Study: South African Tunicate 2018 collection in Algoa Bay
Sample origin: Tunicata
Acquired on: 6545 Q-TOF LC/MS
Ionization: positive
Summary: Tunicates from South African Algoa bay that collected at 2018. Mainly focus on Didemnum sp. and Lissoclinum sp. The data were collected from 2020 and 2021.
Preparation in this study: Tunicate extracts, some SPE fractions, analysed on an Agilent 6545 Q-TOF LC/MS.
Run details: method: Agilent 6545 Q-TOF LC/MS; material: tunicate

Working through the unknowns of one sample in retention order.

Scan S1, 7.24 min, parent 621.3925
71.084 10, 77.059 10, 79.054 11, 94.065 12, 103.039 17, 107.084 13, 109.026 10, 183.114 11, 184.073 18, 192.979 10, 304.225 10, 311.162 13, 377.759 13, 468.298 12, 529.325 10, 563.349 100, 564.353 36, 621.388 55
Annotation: Fragments with one fitting formula: 103.039 C4H7O3+, 94.065 C6H8N+, 79.054 C6H7+, 77.059 C3H9O2+.

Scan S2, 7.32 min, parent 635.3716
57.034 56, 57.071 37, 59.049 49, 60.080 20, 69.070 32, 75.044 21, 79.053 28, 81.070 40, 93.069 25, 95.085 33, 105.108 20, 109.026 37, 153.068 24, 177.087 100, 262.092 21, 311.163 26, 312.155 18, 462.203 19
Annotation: Ion C40H52NaO5+, likely [M+Na]+ of C40H52O5; structure open. This ion alone may not settle the call. Estimated probability 0.72.
Fragment ions: 109.026: C4H6NaO2+ | 95.085: C7H11+ | 81.070: C6H9+ | 79.053: C6H7+ | 75.044: C3H7O2+ | 69.070: C5H9+ | 59.049: C3H7O+ | 57.071: C4H9+ | 57.034: C3H5O+

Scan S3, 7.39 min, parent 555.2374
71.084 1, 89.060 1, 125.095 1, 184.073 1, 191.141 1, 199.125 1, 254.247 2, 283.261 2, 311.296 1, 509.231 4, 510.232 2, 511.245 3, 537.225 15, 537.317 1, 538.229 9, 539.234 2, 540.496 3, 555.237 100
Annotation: Precursor loses H2O to 537.225, CO2 to 511.245, CH2O2 to 509.231. Fragments with one fitting formula: 89.060 C4H9O2+.

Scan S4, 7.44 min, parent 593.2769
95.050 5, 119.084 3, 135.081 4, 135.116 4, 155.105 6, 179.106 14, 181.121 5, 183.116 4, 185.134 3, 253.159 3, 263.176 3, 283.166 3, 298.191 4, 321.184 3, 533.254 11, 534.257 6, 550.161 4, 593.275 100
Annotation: Ion formula probably C35H37N4O5+. This scan alone may not settle the call. Estimated probability 0.71.
Fragment ions: 593.275: C35H37N4O5+ (precursor) | 533.254: C33H33N4O3+ (C2H4O2 lost) | 321.184: C22H25O2+ | 298.191: C18H24N3O+ | 283.166: C14H23N2O4+ | 263.176: C15H23N2O2+ | 253.159: C18H21O+ | 183.116: C14H15+ | 181.121: C9H15N3O+• | 135.116: C10H15+ | 135.081: C9H11O+ | 95.050: C6H7O+

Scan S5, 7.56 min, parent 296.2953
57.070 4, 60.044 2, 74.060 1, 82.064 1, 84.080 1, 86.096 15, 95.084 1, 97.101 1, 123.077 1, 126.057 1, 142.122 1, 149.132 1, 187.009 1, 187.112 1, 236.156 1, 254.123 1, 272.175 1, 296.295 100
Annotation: Ion formula probably C19H38NO+. Estimated probability 0.87.
Fragment ions: 296.295: C19H38NO+ (precursor) | 149.132: C11H17+ (C8H21NO lost) | 142.122: C8H16NO+ (C11H22 lost) | 97.101: C7H13+ (C12H25NO lost) | 86.096: C5H12N+ | 84.080: C5H10N+ | 82.064: C5H8N+ | 74.060: C3H8NO+ | 60.044: C2H6NO+ | 57.070: C4H9+
Chance of each structure for C19H37NO [M+H]+: 1-piperidin-1-yltetradecan-1-one, CCCCCCCCCCCCCC(=O)N1CCCCC1 0.07 | other 0.93

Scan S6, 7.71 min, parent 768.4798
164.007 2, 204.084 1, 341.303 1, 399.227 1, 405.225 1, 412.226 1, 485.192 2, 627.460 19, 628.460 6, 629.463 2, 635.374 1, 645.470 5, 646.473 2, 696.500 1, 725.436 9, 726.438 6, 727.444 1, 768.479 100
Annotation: Likely the lipid PE 34:3;O2 (C39H72NO10P, [M+Na]+). Estimated probability 0.74.
Fragment ions: 768.479: C39H72NNaO10P+ (precursor) | 725.436: C37H67NaO10P+ (C2H5N lost) | 485.192: C21H35NaO9P+ | 341.303: C21H41O3+ | 204.084: C6H15NNaO5+ | 164.007: C2H8NNaO4P+

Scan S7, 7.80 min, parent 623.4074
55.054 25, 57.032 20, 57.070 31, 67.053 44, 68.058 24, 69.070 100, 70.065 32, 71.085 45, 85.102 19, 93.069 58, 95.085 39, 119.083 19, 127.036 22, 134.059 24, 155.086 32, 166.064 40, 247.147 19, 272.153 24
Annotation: Fragments with one fitting formula: 155.086 C12H11+, 95.085 C7H11+, 70.065 C4H8N+, 69.070 C5H9+, 57.070 C4H9+, 55.054 C4H7+. Possible markers: 70.065 (proline immonium).

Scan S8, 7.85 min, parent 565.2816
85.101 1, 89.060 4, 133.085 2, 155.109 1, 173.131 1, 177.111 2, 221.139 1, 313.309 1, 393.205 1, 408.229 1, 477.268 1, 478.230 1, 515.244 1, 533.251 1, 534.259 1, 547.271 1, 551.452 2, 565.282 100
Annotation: Ion C34H37N4O4+, likely [M+H]+ of C34H36N4O4; structure open. Class: Tetrapyrroles and derivatives. This scan alone may not settle the call. Estimated probability 0.73.
Fragment ions: 565.282: C34H37N4O4+ (precursor) | 547.271: C34H35N4O3+ (H2O lost) | 534.259: C33H34N4O3+• | 533.251: C33H33N4O3+ (CH4O lost) | 515.244: C33H31N4O2+ (CH6O2 lost) | 477.268: C33H35NO2+• | 408.229: C24H30N3O3+ (C10H7NO lost) | 85.101: C6H13+

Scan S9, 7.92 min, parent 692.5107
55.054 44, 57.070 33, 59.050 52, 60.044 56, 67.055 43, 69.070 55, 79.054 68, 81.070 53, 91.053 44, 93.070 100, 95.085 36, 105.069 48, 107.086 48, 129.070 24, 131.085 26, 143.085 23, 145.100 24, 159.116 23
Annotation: Fragments with one fitting formula: 159.116 C12H15+, 143.085 C11H11+, 131.085 C10H11+, 129.070 C10H9+, 107.086 C8H11+, 95.085 C7H11+, 93.070 C7H9+, 81.070 C6H9+, 79.054 C6H7+, 69.070 C5H9+, 67.055 C5H7+, 60.044 C2H6NO+, 59.050 C3H7O+, 57.070 C4H9+, 55.054 C4H7+.

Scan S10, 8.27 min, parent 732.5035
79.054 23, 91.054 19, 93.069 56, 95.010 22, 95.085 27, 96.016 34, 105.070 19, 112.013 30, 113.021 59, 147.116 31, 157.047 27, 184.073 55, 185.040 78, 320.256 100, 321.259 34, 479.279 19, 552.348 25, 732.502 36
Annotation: Fragments with one fitting formula: 147.116 C11H15+, 105.070 C8H9+, 95.085 C7H11+, 93.069 C7H9+, 91.054 C7H7+, 79.054 C6H7+. Possible markers: 91.054 (benzyl or tropylium).

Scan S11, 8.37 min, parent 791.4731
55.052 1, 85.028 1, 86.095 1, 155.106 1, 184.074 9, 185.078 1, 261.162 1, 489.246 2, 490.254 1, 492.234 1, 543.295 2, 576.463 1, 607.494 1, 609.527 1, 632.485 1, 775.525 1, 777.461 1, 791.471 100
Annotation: Fragments with one fitting formula: 85.028 C4H5O2+.

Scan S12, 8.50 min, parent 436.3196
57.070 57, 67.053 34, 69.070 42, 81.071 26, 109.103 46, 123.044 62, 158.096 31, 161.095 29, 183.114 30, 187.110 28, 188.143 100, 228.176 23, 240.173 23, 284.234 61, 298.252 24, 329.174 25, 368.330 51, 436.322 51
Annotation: Fragments with one fitting formula: 158.096 C11H12N+, 81.071 C6H9+, 69.070 C5H9+, 57.070 C4H9+.

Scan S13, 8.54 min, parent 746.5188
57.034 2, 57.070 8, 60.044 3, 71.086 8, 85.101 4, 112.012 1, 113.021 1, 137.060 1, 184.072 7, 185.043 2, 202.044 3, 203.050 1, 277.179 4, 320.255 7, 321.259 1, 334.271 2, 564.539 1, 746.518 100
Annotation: Fragments with one fitting formula: 85.101 C6H13+, 71.086 C5H11+, 60.044 C2H6NO+, 57.070 C4H9+, 57.034 C3H5O+.

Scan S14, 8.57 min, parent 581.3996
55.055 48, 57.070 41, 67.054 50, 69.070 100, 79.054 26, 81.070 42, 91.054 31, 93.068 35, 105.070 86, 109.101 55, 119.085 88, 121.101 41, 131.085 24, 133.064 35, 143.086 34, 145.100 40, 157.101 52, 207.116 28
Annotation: Fragments with one fitting formula: 157.101 C12H13+, 145.100 C11H13+, 131.085 C10H11+, 121.101 C9H13+, 119.085 C9H11+, 109.101 C8H13+, 105.070 C8H9+, 91.054 C7H7+, 81.070 C6H9+, 79.054 C6H7+, 69.070 C5H9+, 67.054 C5H7+, 57.070 C4H9+, 55.055 C4H7+. Possible markers: 91.054 (benzyl or tropylium).

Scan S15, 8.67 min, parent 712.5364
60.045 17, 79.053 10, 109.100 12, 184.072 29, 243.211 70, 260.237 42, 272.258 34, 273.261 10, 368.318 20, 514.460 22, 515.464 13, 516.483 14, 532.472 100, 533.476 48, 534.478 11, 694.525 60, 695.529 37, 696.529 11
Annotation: A weak lead: HexCer 34:3;O3, C40H73NO9, [M+H]+. Estimated probability 0.81.
Fragment ions: 695.529: C40H73NO8+• | 694.525: C40H72NO8+ (H2O lost) | 532.472: C34H62NO3+ (C6H12O6 lost) | 515.464: C31H63O5+ (C9H11NO4 lost) | 514.460: C34H60NO2+ (C6H14O7 lost) | 272.258: C16H34NO2+ | 260.237: C18H30N+ | 243.211: C18H27+ | 109.100: C8H13+ | 60.045: C2H6NO+

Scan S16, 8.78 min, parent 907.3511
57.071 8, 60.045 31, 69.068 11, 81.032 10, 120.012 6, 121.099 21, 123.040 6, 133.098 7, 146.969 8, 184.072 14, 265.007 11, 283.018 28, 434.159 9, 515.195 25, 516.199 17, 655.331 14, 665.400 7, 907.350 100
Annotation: Fragments with one fitting formula: 60.045 C2H6NO+, 57.071 C4H9+.

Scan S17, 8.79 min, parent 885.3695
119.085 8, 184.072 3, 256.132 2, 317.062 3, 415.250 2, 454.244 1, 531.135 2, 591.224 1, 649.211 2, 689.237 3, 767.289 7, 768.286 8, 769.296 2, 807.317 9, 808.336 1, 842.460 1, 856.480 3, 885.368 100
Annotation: Unassigned.

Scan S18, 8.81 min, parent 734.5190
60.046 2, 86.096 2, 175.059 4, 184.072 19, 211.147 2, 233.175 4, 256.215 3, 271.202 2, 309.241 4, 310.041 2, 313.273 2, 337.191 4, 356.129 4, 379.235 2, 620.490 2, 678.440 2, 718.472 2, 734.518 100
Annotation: Fragments with one fitting formula: 86.096 C5H12N+.

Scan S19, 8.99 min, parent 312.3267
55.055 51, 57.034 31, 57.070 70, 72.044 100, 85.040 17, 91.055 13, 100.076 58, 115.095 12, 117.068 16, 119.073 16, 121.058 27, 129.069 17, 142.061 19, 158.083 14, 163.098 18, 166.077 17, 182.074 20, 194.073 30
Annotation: Ion formula probably C20H42NO+. Estimated probability 0.57.
Fragment ions: 100.076: C5H10NO+ | 72.044: C3H6NO+ | 57.070: C4H9+ | 57.034: C3H5O+ | 55.055: C4H7+

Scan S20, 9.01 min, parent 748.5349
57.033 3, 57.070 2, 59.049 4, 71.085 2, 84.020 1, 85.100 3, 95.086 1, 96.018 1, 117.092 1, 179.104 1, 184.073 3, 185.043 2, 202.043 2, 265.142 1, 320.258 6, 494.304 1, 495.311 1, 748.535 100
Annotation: Fragments with one fitting formula: 96.018 C3H2N3O+, 95.086 C7H11+, 85.100 C6H13+, 71.085 C5H11+, 59.049 C3H7O+, 57.070 C4H9+, 57.033 C3H5O+.

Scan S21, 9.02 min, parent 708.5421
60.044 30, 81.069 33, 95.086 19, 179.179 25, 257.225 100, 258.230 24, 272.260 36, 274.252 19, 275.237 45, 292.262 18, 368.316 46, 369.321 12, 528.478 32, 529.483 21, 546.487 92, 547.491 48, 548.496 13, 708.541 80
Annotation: Ion C41H74NO8+, likely [M+H-H2O]+ of C41H75NO9; structure open. Estimated probability 0.80.
Fragment ions: 708.541: C41H74NO8+ (precursor) | 547.491: C32H67O6+ (C9H7NO2 lost) | 546.487: C35H64NO3+ (C6H10O5 lost) | 529.483: C32H65O5+ (C9H9NO3 lost) | 528.478: C35H62NO2+ (C6H12O6 lost) | 368.316: C22H42NO3+ | 292.262: C19H34NO+ | 275.237: C19H31O+ | 274.252: C19H32N+ | 257.225: C19H29+ | 179.179: C13H23+ | 95.086: C7H11+ | 81.069: C6H9+ | 60.044: C2H6NO+

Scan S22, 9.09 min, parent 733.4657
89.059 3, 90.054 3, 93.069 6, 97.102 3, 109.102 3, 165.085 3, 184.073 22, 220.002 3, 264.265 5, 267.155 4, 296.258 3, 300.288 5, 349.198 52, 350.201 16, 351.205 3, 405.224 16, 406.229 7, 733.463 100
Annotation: Fragments with one fitting formula: 109.102 C8H13+, 93.069 C7H9+, 90.054 C3H8NO2+.

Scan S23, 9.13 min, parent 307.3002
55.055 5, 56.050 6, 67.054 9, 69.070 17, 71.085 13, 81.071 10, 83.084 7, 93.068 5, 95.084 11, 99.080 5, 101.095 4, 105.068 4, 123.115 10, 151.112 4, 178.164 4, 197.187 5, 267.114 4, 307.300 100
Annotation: Ion formula probably C21H39O+.

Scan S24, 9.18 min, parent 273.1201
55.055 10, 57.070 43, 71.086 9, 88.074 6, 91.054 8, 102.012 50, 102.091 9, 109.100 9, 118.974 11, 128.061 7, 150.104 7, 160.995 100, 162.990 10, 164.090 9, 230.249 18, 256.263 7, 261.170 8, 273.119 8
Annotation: Ion formula probably C11H21N4S2+. Estimated probability 0.62.
Fragment ions: 273.119: C11H21N4S2+ (precursor) | 118.974: C2H3N2S2+ (C9H18N2 lost) | 91.054: C7H7+ (C4H14N4S2 lost) | 71.086: C5H11+ | 57.070: C4H9+ | 55.055: C4H7+
Chance of each structure for C11H20N4S2 [M+H]+: 6-(dibutylamino)-1H-1,3,5-triazine-2,4-dithione, CCCCN(CCCC)c1nc(=S)[nH]c(=S)[nH]1 0.15 | 6-amino-4-(2-ethylhexylsulfanyl)-1H-1,3,5-triazine-2-thione, CCCCC(CC)CSc1nc(N)[nH]c(=S)n1 0.11 | 6-(octylamino)-1H-1,3,5-triazine-2,4-dithione, CCCCCCCCNc1nc(=S)[nH]c(=S)[nH]1 0.04 | other 0.70

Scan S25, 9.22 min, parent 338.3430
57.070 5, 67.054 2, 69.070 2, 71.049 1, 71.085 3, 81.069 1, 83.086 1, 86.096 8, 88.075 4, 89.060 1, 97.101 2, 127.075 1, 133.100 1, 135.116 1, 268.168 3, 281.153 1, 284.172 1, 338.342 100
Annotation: Ion formula probably C22H44NO+. This scan alone may not settle the call. Estimated probability 0.90.
Fragment ions: 338.342: C22H44NO+ (precursor) | 97.101: C7H13+ | 88.075: C4H10NO+ | 86.096: C5H12N+ | 83.086: C6H11+ | 71.085: C5H11+ | 71.049: C4H7O+ | 69.070: C5H9+ | 67.054: C5H7+ | 57.070: C4H9+
